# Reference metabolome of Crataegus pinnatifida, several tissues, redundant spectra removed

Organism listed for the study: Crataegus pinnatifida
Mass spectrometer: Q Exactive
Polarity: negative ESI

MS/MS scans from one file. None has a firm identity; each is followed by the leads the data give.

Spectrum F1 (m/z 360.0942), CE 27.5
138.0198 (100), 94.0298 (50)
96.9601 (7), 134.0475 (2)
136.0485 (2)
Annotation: By mass alone: 94.0298 C5H4NO-. Ranked ion formulas (unconfirmed): C15H22NO5S2-, score 0.39; C14H18NO10-, score 0.21. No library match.

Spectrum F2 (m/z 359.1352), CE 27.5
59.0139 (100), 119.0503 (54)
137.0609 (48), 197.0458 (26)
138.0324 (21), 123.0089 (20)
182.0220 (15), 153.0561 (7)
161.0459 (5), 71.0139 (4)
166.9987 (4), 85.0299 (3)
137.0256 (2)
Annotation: Tentatively OCCc1ccc(OC2OC(CO)C(O)C(O)C2O)cc1 or a related isomer (C14H20O7, [M+CH3COO]-). (p = 0.65).
Chance of each structure for C14H20O7 [M+CH3COO]-: OCCc1ccc(OC2OC(CO)C(O)C(O)C2O)cc1 (0.65); not listed (0.35)
Peak formulas, by exact mass: 59.0139 C2H3O2-; 71.0139 C3H3O2-; 119.0503 C8H7O-; 137.0609 C8H9O2-; 138.0324 C7H6O3-•; 153.0561 C8H9O3-; 161.0459 C6H9O5-; 182.0220 C8H6O5-•; 197.0458 C9H9O5-

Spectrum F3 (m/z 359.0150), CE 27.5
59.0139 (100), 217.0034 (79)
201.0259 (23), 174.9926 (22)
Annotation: Ranked ion formulas (unconfirmed): C6H17O13P2-, score 0.65. Under C6H17O13P2-: peaks explained: 217.0034 C4H11O6P2-, 201.0259 C4H9O9-, 174.9926 C2H9O5P2-, 59.0139 C2H3O2-. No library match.

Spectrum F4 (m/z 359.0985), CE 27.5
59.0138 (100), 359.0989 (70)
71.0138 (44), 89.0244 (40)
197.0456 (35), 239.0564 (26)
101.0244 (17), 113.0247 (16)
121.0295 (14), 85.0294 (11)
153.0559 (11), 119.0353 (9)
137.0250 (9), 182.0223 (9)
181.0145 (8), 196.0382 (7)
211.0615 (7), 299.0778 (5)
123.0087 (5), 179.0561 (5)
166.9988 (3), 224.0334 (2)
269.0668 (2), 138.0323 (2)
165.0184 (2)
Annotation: Tentatively COc1cc(C(=O)OCC2OC(O)C(O)C(O)C2O)cc(OC)c1O or a related isomer (C15H20O10, [M-H]-). (p = 0.64).
Chance of each structure for C15H20O10 [M-H]-: COc1cc(C(=O)OCC2OC(O)C(O)C(O)C2O)cc(OC)c1O (0.64); not listed (0.36)
Peak formulas, by exact mass: 59.0138 C2H3O2-; 71.0138 C3H3O2-; 85.0294 C4H5O2-; 89.0244 C3H5O3-; 101.0244 C4H5O3-; 113.0247 C5H5O3-; 119.0353 C4H7O4-; 121.0295 C7H5O2-; 137.0250 C7H5O3-; 153.0559 C8H9O3-; 179.0561 C6H11O6-; 181.0145 C8H5O5-; 197.0456 C9H9O5-; 211.0615 C10H11O5-; 239.0564 C11H11O6-; 299.0778 C13H15O8- (loss of C2H4O2); 359.0989 precursor

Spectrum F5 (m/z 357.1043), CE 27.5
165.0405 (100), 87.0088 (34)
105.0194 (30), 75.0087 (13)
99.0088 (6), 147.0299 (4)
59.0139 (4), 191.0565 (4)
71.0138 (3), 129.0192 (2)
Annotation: C12H21O12-; most likely C12H22O12 as [M-H]-. No structure assigned. (p = 0.74).
Peak formulas, by exact mass: 59.0139 C2H3O2-; 75.0087 C2H3O3-; 87.0088 C3H3O3-; 99.0088 C4H3O3-; 105.0194 C3H5O4-; 147.0299 C5H7O5-; 165.0405 C5H9O6-

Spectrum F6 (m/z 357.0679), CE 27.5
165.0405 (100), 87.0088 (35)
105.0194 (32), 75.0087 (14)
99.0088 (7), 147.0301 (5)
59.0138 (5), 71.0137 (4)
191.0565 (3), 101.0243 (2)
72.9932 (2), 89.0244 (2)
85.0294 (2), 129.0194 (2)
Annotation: Ranked ion formulas (unconfirmed): C11H17O13-, score 0.54; C12H21O8S2-, score 0.41. Under C11H17O13-: fragments: 165.0405 C5H9O6-, 147.0301 C5H7O5-, 105.0194 C3H5O4-, 99.0088 C4H3O3-, 87.0088 C3H3O3-, 75.0087 C2H3O3-, 71.0137 C3H3O2-, 59.0138 C2H3O2-. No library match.

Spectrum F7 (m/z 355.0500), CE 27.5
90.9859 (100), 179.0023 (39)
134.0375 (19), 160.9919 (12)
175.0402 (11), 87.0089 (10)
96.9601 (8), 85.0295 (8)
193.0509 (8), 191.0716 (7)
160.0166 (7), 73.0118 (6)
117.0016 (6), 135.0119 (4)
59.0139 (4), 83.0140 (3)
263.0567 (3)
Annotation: By mass alone: 87.0089 C3H3O3-, 85.0295 C4H5O2-. Ranked ion formulas (unconfirmed): C15H15O8S-, score 0.36. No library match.

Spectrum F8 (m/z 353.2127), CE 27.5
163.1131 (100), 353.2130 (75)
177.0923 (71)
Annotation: C23H29O3-; most likely C23H30O3 as [M-H]-. No structure assigned. (p = 0.83).
Chance of each structure for C23H30O3 [M-H]-: Cc1cc(C(C)(C)C)cc(Cc2cc(C(C)(C)C)cc(C=O)c2O)c1O (0.37); not listed (0.63)
Peak formulas, by exact mass: 163.1131 C11H15O-; 177.0923 C11H13O2-; 353.2130 precursor

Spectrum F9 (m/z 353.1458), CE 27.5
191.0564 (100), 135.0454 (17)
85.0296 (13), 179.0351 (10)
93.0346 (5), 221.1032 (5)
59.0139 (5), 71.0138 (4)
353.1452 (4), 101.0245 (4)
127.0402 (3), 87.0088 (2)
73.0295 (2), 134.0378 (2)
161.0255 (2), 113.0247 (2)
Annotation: C14H25O10-; most likely C14H26O10 as [M-H]-. No structure assigned. Likely class: Organooxygen compounds. (p = 0.74).
Peak formulas, by exact mass: 59.0139 C2H3O2-; 71.0138 C3H3O2-; 85.0296 C4H5O2-; 93.0346 C6H5O-; 135.0454 C8H7O2-; 179.0351 C9H7O4-; 191.0564 C7H11O6-; 221.1032 C9H17O6-; 353.1452 precursor

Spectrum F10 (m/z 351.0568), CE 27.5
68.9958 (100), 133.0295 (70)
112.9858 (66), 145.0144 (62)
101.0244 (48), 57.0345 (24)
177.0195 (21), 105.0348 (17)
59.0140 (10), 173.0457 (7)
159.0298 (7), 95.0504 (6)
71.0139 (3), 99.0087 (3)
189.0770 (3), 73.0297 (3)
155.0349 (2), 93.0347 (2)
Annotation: By mass alone: 173.0457 C7H9O5-, 159.0298 C6H7O5-, 145.0144 C5H5O5-, 101.0244 C4H5O3-, 95.0504 C6H7O-, 59.0140 C2H3O2-, 57.0345 C3H5O-. No formula scored well. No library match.

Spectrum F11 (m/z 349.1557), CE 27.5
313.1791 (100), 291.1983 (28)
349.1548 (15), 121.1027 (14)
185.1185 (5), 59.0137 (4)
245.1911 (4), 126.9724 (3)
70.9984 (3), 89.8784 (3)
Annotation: Mass differences fit HCl to 313.1791. By mass alone: 121.1027 C9H13-. No formula scored well. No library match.

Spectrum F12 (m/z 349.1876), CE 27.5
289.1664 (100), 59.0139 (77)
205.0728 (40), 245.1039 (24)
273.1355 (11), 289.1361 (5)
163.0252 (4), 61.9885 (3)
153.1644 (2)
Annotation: Mass differences fit C2H4O2 to 289.1664. Ranked ion formulas (unconfirmed): C17H25N4O4-, score 0.77. Top candidate: [M-H]- of C17H26N4O4. Under C17H25N4O4-: fragments: 289.1664 C15H21N4O2-, 273.1355 C14H17N4O2-, 245.1039 C12H13N4O2-, 205.0728 C9H9N4O2-, 59.0139 C2H3O2-. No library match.

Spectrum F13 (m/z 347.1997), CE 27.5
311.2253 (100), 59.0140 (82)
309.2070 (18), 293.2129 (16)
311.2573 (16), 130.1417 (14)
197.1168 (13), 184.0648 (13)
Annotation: The ion is C18H32ClO4-.

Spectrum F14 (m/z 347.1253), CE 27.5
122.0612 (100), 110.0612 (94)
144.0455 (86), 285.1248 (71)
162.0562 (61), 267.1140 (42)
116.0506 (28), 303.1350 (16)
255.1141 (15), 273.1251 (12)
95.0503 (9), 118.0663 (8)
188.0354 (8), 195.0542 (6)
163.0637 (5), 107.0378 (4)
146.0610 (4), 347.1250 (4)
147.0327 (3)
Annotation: Ion formula probably C17H19N2O6-. (p = 0.81).
Peak formulas, by exact mass: 95.0503 C6H7O-; 110.0612 C6H8NO-; 116.0506 C8H6N-; 118.0663 C8H8N-; 122.0612 C7H8NO-; 144.0455 C9H6NO-; 162.0562 C9H8NO2-; 188.0354 C10H6NO3-; 255.1141 C15H15N2O2- (loss of C2H4O4); 267.1140 C16H15N2O2- (loss of CH4O4); 273.1251 C15H17N2O3- (loss of C2H2O3); 285.1248 C16H17N2O3- (loss of CH2O3); 303.1350 C16H19N2O4- (loss of CO2); 347.1250 precursor

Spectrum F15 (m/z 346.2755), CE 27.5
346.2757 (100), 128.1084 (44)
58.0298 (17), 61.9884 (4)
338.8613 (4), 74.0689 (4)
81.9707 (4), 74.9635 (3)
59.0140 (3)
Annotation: Ranked ion formulas (unconfirmed): C22H36NO2-, score 0.74. Top candidate: [M-H]- of C22H37NO2. Under C22H36NO2-: main product ions: 128.1084 C7H14NO-, 59.0140 C2H3O2-, 58.0298 C2H4NO-. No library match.
